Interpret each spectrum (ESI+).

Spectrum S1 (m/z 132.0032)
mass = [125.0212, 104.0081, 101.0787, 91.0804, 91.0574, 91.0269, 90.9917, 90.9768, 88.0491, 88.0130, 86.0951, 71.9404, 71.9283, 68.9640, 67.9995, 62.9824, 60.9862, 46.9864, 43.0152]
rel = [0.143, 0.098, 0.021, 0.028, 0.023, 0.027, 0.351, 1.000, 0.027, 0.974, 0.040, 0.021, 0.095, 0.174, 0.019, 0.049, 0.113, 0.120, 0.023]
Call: Reads as inorganic or metal-containing ion. This scan alone may not settle the call. (p = 0.78). RT = 415 s

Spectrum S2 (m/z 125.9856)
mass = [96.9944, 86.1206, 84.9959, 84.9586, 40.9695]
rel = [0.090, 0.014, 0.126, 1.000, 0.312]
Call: Reads as inorganic or metal-containing ion. (p = 0.65). RT = 426 s

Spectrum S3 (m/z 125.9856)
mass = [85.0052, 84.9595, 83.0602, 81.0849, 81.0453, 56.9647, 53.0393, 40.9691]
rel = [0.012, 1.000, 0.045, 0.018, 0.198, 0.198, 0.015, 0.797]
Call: Reads as inorganic or metal-containing ion. (p = 0.80). RT = 423 s

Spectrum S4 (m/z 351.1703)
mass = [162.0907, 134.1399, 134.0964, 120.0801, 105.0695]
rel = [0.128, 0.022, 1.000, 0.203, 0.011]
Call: Formula candidates: C21H23N2O3+, score 0.59. Top candidate: [M+H]+ of C21H22N2O3. Under C21H23N2O3+: fragments: 162.0907 C10H12NO+, 134.0964 C9H12N+, 120.0801 C8H10N+. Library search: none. RT = 425 s

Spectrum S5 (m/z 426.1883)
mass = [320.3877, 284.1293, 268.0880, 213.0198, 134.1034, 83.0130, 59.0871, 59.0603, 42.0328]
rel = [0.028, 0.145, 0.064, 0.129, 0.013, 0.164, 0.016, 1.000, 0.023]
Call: Small ions: 83.0130 C4H3O2+, 59.0603 C2H7N2+. Formula: undetermined. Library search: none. RT = 423 s

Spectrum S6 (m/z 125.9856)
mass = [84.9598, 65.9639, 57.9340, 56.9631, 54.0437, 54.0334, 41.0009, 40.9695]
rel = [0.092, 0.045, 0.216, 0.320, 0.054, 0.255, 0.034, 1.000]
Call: Reads as inorganic or metal-containing ion. (p = 0.80). RT = 414 s

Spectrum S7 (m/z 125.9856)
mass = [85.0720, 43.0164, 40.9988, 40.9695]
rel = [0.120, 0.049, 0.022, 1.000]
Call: Reads as inorganic or metal-containing ion. This scan alone may not settle the call. (p = 0.78). RT = 419 s

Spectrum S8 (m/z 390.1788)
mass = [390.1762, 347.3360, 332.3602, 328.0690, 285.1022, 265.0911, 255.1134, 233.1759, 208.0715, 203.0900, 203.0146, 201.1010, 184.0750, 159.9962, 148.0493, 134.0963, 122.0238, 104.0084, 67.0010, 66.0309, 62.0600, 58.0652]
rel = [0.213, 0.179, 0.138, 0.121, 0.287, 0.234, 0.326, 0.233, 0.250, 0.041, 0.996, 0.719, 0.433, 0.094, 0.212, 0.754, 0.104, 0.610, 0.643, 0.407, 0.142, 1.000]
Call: Small ions: 134.0963 C9H12N+, 62.0600 C2H8NO+, 58.0652 C3H8N+. Formula: undetermined. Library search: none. RT = 425 s

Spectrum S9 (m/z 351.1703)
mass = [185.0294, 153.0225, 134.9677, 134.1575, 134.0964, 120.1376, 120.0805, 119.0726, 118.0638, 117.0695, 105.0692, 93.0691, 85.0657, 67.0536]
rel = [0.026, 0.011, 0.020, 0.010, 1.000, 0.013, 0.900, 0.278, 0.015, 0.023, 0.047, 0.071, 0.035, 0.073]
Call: Formula candidates: C21H23N2O3+, score 0.71. Top candidate: [M+H]+ of C21H22N2O3. Under C21H23N2O3+: assigned ions: 134.0964 C9H12N+, 120.0805 C8H10N+, 105.0692 C8H9+, 93.0691 C7H9+, 67.0536 C5H7+. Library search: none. RT = 428 s

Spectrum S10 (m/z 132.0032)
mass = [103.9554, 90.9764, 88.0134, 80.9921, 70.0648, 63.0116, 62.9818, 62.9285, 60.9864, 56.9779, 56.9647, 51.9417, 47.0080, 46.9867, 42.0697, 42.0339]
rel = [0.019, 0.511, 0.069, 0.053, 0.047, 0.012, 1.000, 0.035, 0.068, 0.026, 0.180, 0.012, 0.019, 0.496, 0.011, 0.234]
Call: Reads as inorganic or metal-containing ion. (p = 0.80). RT = 415 s

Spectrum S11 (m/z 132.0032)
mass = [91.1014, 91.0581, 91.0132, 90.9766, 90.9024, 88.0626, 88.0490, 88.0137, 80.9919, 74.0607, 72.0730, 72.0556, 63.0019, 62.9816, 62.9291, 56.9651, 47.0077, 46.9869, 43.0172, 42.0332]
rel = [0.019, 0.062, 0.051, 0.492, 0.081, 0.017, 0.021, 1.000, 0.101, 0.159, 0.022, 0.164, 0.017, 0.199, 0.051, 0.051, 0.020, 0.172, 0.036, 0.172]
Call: Reads as inorganic or metal-containing ion. This scan alone may not settle the call. (p = 0.78). RT = 419 s

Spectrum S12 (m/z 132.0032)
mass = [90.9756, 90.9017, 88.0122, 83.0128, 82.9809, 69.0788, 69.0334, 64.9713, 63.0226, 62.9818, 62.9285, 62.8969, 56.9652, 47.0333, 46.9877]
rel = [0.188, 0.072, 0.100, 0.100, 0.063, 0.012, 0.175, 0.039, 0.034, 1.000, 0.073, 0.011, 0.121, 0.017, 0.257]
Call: Reads as inorganic or metal-containing ion. (p = 0.80). RT = 411 s

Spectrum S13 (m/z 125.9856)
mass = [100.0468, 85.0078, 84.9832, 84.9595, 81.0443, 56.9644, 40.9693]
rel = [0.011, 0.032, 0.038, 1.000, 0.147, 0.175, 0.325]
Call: Reads as inorganic or metal-containing ion. (p = 0.80). RT = 414 s

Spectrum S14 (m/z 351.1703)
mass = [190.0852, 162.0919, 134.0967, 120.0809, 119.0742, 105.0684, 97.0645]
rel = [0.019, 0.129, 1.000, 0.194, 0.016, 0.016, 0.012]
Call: Small ions: 134.0967 C9H12N+, 120.0809 C8H10N+. Commonly read as 120.0809 (phenylalanine immonium), though other structures fit. Formula: undetermined. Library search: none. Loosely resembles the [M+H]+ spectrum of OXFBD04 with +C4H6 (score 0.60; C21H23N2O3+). RT = 424 s

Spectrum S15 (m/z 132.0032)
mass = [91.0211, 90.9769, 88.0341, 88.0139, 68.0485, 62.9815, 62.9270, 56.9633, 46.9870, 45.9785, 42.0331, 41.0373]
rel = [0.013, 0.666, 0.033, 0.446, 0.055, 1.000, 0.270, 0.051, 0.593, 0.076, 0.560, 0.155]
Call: Reads as inorganic or metal-containing ion. (p = 0.80). RT = 420 s

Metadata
Sample origin: Aspergillus section Flavi
MS platform: Agilent Quadrupole Time-of-Flight LC/MS
Material: agar culture plugs
Medium: Czapek yeast agar (CYA)
Extract: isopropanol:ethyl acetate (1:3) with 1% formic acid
Time: 7 days
Data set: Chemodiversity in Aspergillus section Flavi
